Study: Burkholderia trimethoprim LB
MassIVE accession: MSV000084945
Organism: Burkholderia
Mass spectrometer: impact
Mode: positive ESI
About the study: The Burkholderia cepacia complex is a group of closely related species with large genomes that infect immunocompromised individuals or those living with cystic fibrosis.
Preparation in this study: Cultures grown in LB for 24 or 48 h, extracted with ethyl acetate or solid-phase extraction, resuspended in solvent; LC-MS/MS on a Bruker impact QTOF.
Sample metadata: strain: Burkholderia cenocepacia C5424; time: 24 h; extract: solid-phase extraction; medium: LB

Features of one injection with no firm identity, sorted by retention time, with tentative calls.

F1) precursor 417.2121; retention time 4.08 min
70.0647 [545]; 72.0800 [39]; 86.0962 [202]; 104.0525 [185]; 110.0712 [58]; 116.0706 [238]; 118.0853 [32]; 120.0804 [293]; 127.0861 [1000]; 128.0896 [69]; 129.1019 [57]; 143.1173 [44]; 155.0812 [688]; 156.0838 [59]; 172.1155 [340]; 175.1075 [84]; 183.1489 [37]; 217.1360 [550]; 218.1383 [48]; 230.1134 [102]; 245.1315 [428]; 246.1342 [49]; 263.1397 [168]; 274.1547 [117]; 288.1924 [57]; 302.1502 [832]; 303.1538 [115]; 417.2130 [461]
Ion C21H29N4O5+, likely [M+H]+ of C21H28N4O5; structure open.
Possible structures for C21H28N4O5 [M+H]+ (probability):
NCC(=O)N1CCCC1C(=O)NC(Cc1ccccc1)C(=O)N1CCCC1C(=O)O (in silico) (0.12)
O=C(CNC(=O)C1CCCN1)NC(Cc1ccccc1)C(=O)N1CCCC1C(=O)O (in silico) (0.03)
none of these (0.85)
Peak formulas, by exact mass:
70.0647 C4H8N+
86.0962 C5H12N+
110.0712 C5H8N3+
116.0706 C5H10NO2+
120.0804 C8H10N+
127.0861 C6H11N2O+
129.1019 C6H13N2O+
143.1173 C7H15N2O+
155.0812 C7H11N2O2+
175.1075 C7H15N2O3+
230.1134 C9H16N3O4+
245.1315 C19H17+
263.1397 C14H19N2O3+
274.1547 C15H20N3O2+
417.2130 C21H29N4O5+ precursor

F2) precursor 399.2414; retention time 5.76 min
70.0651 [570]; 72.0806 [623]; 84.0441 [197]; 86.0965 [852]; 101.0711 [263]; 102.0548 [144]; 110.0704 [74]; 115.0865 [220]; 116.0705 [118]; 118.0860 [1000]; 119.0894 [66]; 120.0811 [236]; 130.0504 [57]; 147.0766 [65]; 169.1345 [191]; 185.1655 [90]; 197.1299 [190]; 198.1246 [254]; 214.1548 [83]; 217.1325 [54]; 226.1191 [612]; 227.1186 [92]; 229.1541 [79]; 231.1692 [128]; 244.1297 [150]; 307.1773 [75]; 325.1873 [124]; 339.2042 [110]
By mass alone: 130.0504 C5H8NO3+, 120.0811 C8H10N+, 118.0860 C5H12NO2+, 116.0705 C5H10NO2+, 115.0865 C5H11N2O+, 110.0704 C5H8N3+, 102.0548 C4H8NO2+, 101.0711 C4H9N2O+, 86.0965 C5H12N+, 84.0441 C4H6NO+, 72.0806 C4H10N+, 70.0651 C4H8N+. Possible markers: 120.0811 (phenylalanine immonium), 86.0965 (leucine or isoleucine immonium), 84.0441 (glutamate or glutamine fragment). Formula: undetermined. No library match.

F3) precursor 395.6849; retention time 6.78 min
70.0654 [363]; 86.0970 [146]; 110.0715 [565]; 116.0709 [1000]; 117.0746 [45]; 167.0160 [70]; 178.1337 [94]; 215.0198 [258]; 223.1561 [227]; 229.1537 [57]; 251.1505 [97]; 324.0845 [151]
By mass alone: 116.0709 C5H10NO2+, 86.0970 C5H12N+, 70.0654 C4H8N+. Possible markers: 70.0654 (proline immonium). Formula: undetermined. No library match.

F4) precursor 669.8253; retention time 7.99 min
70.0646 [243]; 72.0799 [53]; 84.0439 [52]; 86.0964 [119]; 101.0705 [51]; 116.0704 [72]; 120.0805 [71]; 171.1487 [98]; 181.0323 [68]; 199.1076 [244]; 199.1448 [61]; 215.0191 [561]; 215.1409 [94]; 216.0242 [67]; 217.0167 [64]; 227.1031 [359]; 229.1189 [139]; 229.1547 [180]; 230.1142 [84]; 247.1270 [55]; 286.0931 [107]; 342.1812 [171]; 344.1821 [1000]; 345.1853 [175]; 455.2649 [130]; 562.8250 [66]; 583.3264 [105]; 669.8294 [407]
By mass alone: 120.0805 C8H10N+, 116.0704 C5H10NO2+, 101.0705 C4H9N2O+, 86.0964 C5H12N+, 84.0439 C4H6NO+, 72.0799 C4H10N+, 70.0646 C4H8N+. Possible markers: 70.0646 (proline immonium). Formula: undetermined. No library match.

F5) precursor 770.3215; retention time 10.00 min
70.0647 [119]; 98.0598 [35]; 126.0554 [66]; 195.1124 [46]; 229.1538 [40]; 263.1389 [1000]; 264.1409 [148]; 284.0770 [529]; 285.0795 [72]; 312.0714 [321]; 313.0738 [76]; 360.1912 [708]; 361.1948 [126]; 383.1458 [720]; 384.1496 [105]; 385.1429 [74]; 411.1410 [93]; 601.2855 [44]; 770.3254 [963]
By mass alone: 126.0554 C6H8NO2+, 70.0647 C4H8N+. Formula: undetermined. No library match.

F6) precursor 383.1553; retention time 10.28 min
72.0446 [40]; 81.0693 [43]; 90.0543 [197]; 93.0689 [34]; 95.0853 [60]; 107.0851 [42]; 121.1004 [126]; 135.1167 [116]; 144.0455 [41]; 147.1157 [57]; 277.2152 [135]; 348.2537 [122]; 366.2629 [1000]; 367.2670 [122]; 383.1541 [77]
By mass alone: 147.1157 C11H15+, 135.1167 C10H15+, 121.1004 C9H13+, 95.0853 C7H11+, 90.0543 C3H8NO2+. Formula: undetermined. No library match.

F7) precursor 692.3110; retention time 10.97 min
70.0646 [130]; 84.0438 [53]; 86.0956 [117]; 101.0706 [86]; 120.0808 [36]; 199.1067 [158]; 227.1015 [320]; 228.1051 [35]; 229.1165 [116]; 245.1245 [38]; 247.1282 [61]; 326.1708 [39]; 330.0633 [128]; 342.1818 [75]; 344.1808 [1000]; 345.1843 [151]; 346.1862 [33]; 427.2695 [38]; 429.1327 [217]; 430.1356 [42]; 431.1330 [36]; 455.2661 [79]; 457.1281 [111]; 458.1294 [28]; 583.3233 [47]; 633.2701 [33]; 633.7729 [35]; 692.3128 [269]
By mass alone: 101.0706 C4H9N2O+, 86.0956 C5H12N+, 84.0438 C4H6NO+, 70.0646 C4H8N+. Formula: undetermined. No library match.
